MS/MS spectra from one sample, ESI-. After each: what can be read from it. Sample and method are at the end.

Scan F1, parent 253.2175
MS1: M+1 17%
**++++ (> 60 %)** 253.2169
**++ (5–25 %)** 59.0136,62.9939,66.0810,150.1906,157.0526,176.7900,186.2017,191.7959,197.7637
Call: Tentative composition C16H29O2-. Eluted at 1201 s. Energy setting: 35.

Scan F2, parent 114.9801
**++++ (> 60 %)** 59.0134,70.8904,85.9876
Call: Tentative composition CH4ClO4-. This ion alone may not settle the call. Much of the strong signal is not assigned to this ion. The spectrum may be mixed. Eluted at 1200 s. Energy setting: 35.

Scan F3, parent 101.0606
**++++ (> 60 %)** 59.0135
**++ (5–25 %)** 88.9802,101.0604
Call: Likely formula C5H10O2 ([M-H]-, ion C5H9O2-). This scan alone may not settle the call. (p = 0.75) The spectrum may be mixed. Eluted at 1199 s. Energy setting: 35.
Peak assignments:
  101.0604 C5H9O2- (precursor)
  59.0135 C2H3O2- (C3H6 lost)

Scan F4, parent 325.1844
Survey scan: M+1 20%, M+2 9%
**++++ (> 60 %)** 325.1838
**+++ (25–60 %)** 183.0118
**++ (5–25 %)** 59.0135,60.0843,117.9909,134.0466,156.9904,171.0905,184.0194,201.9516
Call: Tentative composition C18H29O3S-. This scan alone may not settle the call. (p = 0.78). Eluted at 1199 s. Energy setting: 35.
Candidates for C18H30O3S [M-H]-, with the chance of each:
  2-dodecylbenzenesulfonic acid, CCCCCCCCCCCCc1ccccc1S(=O)(=O)O (18%)
  4-dodecan-3-ylbenzenesulfonic acid, CCCCCCCCCC(CC)c1ccc(S(=O)(=O)O)cc1 (5%)
  Dodecylbenzenesulfonic acid, CCCCCCCCCCCCc1ccc(S(=O)(=O)O)cc1 (3%)
  not listed (74%)
Peak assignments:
  325.1838 C18H29O3S- (precursor)
  184.0194 C8H8O3S-•
  183.0118 C8H7O3S-
  59.0135 C2H3O2-

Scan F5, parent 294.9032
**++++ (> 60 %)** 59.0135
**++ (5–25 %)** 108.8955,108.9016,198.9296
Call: Likely salt cluster ion: C4H6O8ClK2-. This scan alone may not settle the call. (p = 0.94). Eluted at 1199 s. Energy setting: 35.

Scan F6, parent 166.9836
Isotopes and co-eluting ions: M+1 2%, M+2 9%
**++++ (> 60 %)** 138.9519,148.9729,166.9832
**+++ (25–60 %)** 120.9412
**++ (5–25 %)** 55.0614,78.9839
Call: Reads as inorganic or metal-containing ion. (p = 0.65). Eluted at 1201 s. Energy setting: 35.

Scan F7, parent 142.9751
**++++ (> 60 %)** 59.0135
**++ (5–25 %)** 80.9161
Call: Tentative composition C2H4ClO5-. This ion alone may not settle the call. (p = 0.76) The spectrum may be mixed. Eluted at 1201 s. Energy setting: 35.

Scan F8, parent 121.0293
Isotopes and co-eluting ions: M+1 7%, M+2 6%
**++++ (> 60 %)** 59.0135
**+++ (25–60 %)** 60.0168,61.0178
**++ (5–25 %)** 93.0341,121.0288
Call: Likely formula C7H6O2 ([M-H]-, ion C7H5O2-). Eluted at 1201 s. Energy setting: 35.

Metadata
Organism: Vibrio cholerae
Instrument: Thermo Fusion Orbitrap
Study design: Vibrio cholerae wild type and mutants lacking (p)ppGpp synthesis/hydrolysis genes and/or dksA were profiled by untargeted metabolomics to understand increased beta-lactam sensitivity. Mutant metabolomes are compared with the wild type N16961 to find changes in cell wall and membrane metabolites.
Strain: N16961 background
Material: bacterial cells
Method: hilic neg
Project: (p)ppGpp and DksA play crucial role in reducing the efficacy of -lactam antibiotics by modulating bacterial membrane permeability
